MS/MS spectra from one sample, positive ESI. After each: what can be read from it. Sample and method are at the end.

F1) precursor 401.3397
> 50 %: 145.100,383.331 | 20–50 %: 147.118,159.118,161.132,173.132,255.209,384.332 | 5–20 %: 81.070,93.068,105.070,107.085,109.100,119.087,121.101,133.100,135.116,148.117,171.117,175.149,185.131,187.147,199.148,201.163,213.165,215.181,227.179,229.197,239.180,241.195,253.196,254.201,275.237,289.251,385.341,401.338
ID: Likely formula C27H44O2 ([M+H]+, ion C27H45O2+). (p = 0.78). tR 394 s.
Possible structures (probability): 5beta-cholestane-3alpha,7alpha,12alpha,26-tetrol, CC(CO)CCCC(C)C1CCC2C3C(O)CC4CC(O)CCC4(C)C3CC(O)C12C as [M+H-2H2O]+: 7% | 16alpha,27-dihydroxycholesterol, CC(CO)CCCC(C)C1C(O)CC2C3CC=C4CC(O)CCC4(C)C3CCC21C as [M+H-H2O]+: 4% | Colestolone, CC(C)CCCC(C)C1CC(=O)C2=C3CCC4CC(O)CCC4(C)C3CCC21C as [M+H]+: 3% | none of these: 86%
Assigned peaks: 401.338 C27H45O2+ (precursor) | 383.331 C27H43O+ loss of H2O | 289.251 C20H33O+ | 275.237 C19H31O+ | 241.195 C18H25+ | 227.179 C17H23+ | 213.165 C16H21+ | 201.163 C15H21+ | 199.148 C15H19+ | 187.147 C14H19+ | 175.149 C13H19+ | 173.132 C13H17+ | 171.117 C13H15+ | 161.132 C12H17+ | 145.100 C11H13+ | 135.116 C10H15+ | 121.101 C9H13+ | 107.085 C8H11+ | 105.070 C8H9+ | 81.070 C6H9+

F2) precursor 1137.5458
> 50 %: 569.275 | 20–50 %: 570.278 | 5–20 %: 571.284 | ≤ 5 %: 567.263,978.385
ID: Tentative composition C66H73N8O10+. Another ion of the same compound would help confirm this. Some main peaks are unassigned, so the spectrum may be mixed. tR 378 s.

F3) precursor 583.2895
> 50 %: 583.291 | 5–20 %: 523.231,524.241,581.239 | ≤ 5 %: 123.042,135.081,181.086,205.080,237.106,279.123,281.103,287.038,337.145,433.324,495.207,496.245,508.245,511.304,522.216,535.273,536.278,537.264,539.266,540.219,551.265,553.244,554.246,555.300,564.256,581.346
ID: Precursor loses CH4O to 551.265. By mass alone: 135.081 C9H11O+. tR 444 s.

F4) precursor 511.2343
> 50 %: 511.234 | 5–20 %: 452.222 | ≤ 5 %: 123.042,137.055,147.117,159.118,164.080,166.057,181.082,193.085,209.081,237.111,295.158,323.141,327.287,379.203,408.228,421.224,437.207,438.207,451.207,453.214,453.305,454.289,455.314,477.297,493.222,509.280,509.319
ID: Precursor loses H2O to 493.222. By mass alone: 147.117 C11H15+. tR 399 s.

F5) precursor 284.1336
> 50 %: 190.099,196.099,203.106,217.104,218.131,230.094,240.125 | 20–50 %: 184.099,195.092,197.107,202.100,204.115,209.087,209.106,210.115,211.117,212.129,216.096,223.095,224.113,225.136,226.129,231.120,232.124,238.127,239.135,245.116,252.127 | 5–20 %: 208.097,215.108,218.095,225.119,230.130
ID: Precursor loses CH2O2 to 238.127, C2H4O2 to 224.113. tR 469 s.

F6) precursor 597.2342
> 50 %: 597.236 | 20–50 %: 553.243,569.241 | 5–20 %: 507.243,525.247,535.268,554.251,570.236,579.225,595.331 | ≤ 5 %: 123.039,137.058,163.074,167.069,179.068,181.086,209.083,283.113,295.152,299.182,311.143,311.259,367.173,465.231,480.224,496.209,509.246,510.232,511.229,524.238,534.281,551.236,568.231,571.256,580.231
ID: Candidate ion formulas, none certain: C33H33N4O7+ 0.19. Precursor loses H2O to 579.225, CO2 to 553.243. tR 396 s.

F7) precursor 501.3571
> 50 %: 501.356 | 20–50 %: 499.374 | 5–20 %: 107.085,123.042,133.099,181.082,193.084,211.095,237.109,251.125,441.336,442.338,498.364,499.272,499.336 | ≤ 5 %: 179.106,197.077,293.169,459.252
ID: Precursor loses C2H4O2 to 441.336. By mass alone: 107.085 C8H11+. tR 398 s.

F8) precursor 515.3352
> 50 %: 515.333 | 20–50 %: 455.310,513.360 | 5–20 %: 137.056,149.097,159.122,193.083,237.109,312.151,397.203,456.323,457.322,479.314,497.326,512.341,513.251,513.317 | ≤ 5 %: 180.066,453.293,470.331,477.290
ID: Tentative composition C29H48NaO6+. tR 386 s.

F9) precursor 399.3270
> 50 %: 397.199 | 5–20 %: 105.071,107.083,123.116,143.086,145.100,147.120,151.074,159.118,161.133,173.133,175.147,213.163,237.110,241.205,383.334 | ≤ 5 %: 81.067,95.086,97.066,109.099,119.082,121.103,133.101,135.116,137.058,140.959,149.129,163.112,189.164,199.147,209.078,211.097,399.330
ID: By mass alone: 173.133 C13H17+, 161.133 C12H17+, 145.100 C11H13+, 143.086 C11H11+, 123.116 C9H15+. tR 383 s.

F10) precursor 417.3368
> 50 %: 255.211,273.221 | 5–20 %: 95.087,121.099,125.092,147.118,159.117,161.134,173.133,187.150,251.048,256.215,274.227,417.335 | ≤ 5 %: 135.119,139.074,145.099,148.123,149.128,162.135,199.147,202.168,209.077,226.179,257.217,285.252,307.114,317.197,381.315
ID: Likely Tigogenin, CC1CCC2(OC1)OC1CC3C4CCC5CC(O)CCC5(C)C4CCC3(C)C1C2C or a close isomer (C27H44O3, [M+H]+). A better scan would help confirm this. (p = 0.73). tR 479 s.
Possible structures for C27H44O3 [M+H]+ (probability): Tigogenin, CC1CCC2(OC1)OC1CC3C4CCC5CC(O)CCC5(C)C4CCC3(C)C1C2C: 26% | CC1CCC2(OC1)OC1CC3C4CCC5CCCCC5(C)C4CC(O)C3(C)C1C2C: 7% | CC1CCC2(OC1)OC1CC3C4CCC5CCC(O)CC5(C)C4CCC3(C)C1C2C: 6% | CC1=C(CCC(C)CO)OC2CC3C4CCC5CC(O)CCC5(C)C4CCC3(C)C12: 5% | CC1COC(C2OC3CC4C5CCC6CC(O)CCC6(C)C5CCC4(C)C3C2C)C1: 4% | none of these: 52%
Assigned peaks: 417.335 C27H45O3+ (precursor) | 273.221 C19H29O+ | 255.211 C19H27+ | 173.133 C13H17+ | 159.117 C12H15+ | 147.118 C11H15+

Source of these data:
Organism: Ceratotherium simum simum
Mass spectrometer: maXis
Preparation in this study: Fecal samples extracted with methanol; C18 reversed-phase UHPLC on Bruker maXis QTOF, positive mode LC-MS/MS.
Study design: Untargeted LC-MS/MS metabolomics of rhinoceros fecal extracts from a zoo, collected across many animals and time points. The design includes blanks, pooled QC, spiked QC and standard mixes.
Extract: methanol
Material: feces
Method: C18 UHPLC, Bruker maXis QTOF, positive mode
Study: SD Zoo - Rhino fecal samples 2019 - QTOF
